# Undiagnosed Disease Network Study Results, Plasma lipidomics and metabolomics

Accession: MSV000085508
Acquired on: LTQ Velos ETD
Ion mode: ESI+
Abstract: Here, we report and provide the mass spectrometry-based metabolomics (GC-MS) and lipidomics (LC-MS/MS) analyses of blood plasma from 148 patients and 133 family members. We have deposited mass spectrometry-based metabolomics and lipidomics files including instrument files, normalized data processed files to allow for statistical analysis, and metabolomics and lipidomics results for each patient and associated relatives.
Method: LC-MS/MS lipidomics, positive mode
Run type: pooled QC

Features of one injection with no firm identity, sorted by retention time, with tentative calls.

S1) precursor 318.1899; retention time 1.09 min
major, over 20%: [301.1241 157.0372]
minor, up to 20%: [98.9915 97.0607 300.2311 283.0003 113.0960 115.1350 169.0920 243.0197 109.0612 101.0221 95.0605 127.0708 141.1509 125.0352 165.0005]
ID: Ion formula C15H28NO6+; adduct and structure open. A better scan would help confirm this. Much of the strong signal is not assigned to this ion.

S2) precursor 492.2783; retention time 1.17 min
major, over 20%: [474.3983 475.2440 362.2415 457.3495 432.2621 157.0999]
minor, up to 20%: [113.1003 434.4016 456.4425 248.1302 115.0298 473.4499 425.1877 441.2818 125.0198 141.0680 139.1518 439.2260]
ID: Ion formula C23H42NO10+; adduct and structure open. A better scan would help confirm this.

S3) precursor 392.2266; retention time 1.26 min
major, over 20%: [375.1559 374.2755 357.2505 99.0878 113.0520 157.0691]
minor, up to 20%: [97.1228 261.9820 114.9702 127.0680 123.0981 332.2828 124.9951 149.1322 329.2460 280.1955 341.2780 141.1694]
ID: Low-mass fragments fit 149.1322 C11H17+. Formula: undetermined. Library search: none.

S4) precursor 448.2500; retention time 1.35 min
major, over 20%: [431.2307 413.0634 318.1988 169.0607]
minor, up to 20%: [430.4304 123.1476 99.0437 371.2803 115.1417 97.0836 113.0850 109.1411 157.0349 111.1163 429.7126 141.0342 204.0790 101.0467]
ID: Low-mass fragments fit 169.0607 C7H9N2O3+, 111.1163 C8H15+, 99.0437 C5H7O2+. Formula: undetermined. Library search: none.

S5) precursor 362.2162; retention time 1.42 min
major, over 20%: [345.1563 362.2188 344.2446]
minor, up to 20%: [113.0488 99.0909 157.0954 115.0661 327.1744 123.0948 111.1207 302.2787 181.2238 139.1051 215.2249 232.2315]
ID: Ion formula C17H32NO7+; adduct and structure open. A better scan would help confirm this. Much of the strong signal is not assigned to this ion.

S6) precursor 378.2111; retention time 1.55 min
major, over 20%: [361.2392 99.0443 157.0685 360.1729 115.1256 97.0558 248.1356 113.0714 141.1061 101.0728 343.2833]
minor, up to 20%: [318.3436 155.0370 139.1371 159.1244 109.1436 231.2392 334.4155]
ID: Low-mass fragments fit 113.0714 C5H9N2O+, 99.0443 C5H7O2+. Formula: undetermined. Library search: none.

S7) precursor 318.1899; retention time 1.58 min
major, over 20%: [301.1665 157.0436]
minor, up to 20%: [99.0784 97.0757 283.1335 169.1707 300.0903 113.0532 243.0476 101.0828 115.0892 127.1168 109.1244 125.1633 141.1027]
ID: Ion formula probably C15H28NO6+. A better scan would help confirm this.

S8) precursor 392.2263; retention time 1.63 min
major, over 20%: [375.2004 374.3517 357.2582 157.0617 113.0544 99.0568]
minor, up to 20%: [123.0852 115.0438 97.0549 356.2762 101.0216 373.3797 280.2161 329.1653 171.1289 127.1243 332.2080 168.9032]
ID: Precursor loses NH3 to 375.2004. Formula: undetermined. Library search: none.

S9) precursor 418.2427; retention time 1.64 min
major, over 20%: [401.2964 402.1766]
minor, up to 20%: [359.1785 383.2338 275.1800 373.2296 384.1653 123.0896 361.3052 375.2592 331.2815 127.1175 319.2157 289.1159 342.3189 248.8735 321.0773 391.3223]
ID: Ion formula probably C20H36NO8+. A better scan would help confirm this. Much of the strong signal is not assigned to this ion.

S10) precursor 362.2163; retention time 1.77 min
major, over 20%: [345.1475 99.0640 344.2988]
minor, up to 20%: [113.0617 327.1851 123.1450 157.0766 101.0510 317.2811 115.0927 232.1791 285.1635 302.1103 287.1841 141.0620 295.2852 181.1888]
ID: Ion formula C17H32NO7+; adduct and structure open. A better scan would help confirm this. Much of the strong signal is not assigned to this ion.

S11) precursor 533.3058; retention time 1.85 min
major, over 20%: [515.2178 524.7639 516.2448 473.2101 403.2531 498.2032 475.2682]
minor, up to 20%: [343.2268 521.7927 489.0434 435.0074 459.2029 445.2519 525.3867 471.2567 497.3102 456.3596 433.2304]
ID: Ion formula probably C28H46NaO8+. A better scan would help confirm this. Much of the strong signal is not assigned to this ion.

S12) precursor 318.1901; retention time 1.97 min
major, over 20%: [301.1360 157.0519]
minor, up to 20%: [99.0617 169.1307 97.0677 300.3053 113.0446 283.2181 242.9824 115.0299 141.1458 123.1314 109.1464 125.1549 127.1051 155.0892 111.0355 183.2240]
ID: Ion formula C15H28NO6+; adduct and structure open. A better scan would help confirm this. Much of the strong signal is not assigned to this ion.

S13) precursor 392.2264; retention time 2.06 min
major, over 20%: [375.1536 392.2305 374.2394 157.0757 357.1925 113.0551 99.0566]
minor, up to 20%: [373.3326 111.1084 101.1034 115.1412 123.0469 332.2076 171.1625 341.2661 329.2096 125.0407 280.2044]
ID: Low-mass fragments fit 157.0757 C10H9N2+. Formula: undetermined. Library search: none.

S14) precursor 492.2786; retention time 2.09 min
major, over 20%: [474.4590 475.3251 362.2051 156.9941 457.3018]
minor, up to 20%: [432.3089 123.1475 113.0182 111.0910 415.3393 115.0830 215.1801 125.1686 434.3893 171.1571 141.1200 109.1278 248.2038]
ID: Ion formula C23H42NO10+; adduct and structure open. A better scan would help confirm this.

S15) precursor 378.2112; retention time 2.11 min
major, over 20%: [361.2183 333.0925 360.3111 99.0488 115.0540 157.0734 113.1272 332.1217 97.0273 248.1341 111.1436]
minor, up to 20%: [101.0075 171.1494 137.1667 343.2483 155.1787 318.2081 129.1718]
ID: Low-mass fragments fit 171.1494 C9H19N2O+, 155.1787 C11H23+, 115.0540 C9H7+. Formula: undetermined. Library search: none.

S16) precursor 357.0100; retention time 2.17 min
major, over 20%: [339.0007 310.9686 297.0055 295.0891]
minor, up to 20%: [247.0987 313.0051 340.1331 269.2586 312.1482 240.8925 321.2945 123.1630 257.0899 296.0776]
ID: Precursor loses H2O to 339.0007, C2H6O to 310.9686. Candidate ion formulas, none certain: C15H11FKN2O3S+, score 0.14. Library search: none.

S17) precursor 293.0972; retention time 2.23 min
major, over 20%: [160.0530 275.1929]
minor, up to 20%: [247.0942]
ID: Ion formula probably C10H17N2O8+. A better scan would help confirm this.

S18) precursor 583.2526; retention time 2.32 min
major, over 20%: [297.1464 [C17H19N3O2+•]]
minor, up to 20%: [566.2991 565.3303 538.3261 539.3407 296.1603 [C14H22N3O4+] 295.1507 [C14H21N3O4+•] 299.1851 523.3508 285.1632 [C22H21+]]
ID: Ion formula probably C33H35N4O6+. A better scan would help confirm this.

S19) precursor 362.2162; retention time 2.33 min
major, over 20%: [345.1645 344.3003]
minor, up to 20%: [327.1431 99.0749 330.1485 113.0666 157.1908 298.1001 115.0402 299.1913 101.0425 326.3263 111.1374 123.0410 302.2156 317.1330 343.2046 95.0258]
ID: Ion formula C17H32NO7+; adduct and structure open. A better scan would help confirm this.

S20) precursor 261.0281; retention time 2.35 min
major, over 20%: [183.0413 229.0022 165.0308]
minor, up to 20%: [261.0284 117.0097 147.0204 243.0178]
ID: Likely metal adduct ion.

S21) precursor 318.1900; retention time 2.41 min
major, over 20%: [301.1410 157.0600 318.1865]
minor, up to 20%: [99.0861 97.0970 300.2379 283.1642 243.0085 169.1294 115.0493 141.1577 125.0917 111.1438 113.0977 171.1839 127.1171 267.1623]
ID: Ion formula C15H28NO6+; adduct and structure open. A better scan would help confirm this. Much of the strong signal is not assigned to this ion.

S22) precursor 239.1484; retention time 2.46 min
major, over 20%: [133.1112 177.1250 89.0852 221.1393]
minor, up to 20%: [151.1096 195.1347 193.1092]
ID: Ion formula C10H23O6+; adduct and structure open. A better scan would help confirm this. Much of the strong signal is not assigned to this ion.

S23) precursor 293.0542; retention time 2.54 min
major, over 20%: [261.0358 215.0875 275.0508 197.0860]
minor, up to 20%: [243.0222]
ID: Likely inorganic or metal-containing ion. A better scan would help confirm this.

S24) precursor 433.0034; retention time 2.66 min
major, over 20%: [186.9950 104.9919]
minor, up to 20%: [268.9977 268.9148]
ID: Probably not a sample metabolite as such: salt cluster ion, C10H15O10Na6+.

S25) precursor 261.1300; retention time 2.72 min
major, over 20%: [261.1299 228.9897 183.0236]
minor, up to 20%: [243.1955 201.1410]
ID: Ion formula C10H22NaO6+; adduct and structure open. This ion alone may not settle the call.
